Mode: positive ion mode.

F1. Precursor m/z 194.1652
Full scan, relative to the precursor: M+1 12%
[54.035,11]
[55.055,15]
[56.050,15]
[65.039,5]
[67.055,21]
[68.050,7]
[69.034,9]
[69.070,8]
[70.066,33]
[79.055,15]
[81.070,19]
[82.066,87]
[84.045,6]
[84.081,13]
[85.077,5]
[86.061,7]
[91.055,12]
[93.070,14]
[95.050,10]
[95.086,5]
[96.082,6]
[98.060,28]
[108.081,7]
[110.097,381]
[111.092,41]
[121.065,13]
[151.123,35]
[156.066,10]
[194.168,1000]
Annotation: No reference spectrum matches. Ranked ion formulas (unconfirmed): C11H20N3+ (62% of fragment height). If right, neutral C11H19N3, [M+H]+. Assuming C11H20N3+: fragment formulas: 151.123 C9H15N2+, 111.092 C6H11N2+, 110.097 C7H12N+, 82.066 C5H8N+, 81.070 C6H9+, 70.066 C4H8N+, 67.055 C5H7+. Retention time: 1.6 min. CE 57.

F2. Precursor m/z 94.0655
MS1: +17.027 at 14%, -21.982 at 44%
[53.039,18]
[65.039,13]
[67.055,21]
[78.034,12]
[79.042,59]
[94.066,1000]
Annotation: Ion formula C6H8N+; adduct and structure open. Class: Pyridines and derivatives. Retention time: 1.6 min. CE 57.
Peak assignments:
53.039 C4H5+ loss of C2H3N
65.039 C5H5+ loss of CH3N
67.055 C5H7+ loss of HCN
78.034 C5H4N+ loss of CH4
79.042 C5H5N+•
94.066 C6H8N+ precursor
Possible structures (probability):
0.30 N-Methylpyridinium, C[n+]1ccccc1 as [M]+
0.05 4-Methylpyridine, Cc1ccncc1 as [M+H]+
0.04 3-Methylpyridine, Cc1cccnc1 as [M+H]+
0.03 2-Methylpyridine, Cc1ccccn1 as [M+H]+
0.58 other

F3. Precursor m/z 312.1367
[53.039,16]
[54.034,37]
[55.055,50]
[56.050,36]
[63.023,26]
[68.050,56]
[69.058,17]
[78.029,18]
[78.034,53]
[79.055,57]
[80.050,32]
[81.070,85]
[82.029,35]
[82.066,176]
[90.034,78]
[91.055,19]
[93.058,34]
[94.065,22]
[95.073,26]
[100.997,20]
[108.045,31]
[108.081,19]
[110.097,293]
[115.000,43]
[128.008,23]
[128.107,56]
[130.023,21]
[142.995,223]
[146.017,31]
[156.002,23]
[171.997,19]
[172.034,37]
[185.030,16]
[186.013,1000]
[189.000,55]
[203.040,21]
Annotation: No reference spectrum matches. Formula: undetermined. Low-mass fragments fit 128.107 C7H14NO+, 110.097 C7H12N+, 90.034 C6H4N+, 82.066 C5H8N+, 81.070 C6H9+, 79.055 C6H7+, 78.034 C5H4N+, 68.050 C4H6N+. The spectrum may be mixed. Retention time: 1.6 min. CE 57.

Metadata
MS platform: Thermo Q Exactive HF hybrid Orbitrap
Preparation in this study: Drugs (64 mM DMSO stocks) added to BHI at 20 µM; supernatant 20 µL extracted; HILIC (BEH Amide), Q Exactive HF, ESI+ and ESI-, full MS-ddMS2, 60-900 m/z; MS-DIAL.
Medium: Brain Heart Infusion
Dose: 20 µM
Material: bacterial growth medium
Run type: medium control
Treatment: Zacopridehydrochloridehydrate
Data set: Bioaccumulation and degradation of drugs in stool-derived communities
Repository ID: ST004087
